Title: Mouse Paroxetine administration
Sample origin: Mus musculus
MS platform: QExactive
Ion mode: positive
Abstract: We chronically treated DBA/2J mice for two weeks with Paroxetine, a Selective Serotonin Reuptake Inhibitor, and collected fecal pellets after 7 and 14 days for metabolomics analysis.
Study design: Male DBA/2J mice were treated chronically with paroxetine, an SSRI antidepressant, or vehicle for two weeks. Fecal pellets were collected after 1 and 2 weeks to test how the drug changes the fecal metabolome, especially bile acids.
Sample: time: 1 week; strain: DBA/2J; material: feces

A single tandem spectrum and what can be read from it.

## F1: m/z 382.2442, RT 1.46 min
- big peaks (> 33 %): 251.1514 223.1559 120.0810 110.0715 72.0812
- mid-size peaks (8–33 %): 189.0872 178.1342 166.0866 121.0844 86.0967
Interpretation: Tentatively CCC(C)C(NC(=O)C(N)CC(C)C)C(=O)NC(Cc1cnc[nH]1)C(=O)O or a related isomer (C18H31N5O4, [M+H]+). Likely class: Polypeptides.
Fragment ions: m/z 251.1514 C12H19N4O2+ | m/z 223.1559 C11H19N4O+ | m/z 189.0872 C7H13N2O4+ | m/z 178.1342 C10H16N3+ | m/z 166.0866 C9H12NO2+ | m/z 110.0715 C5H8N3+ | m/z 86.0967 C5H12N+ | m/z 72.0812 C4H10N+
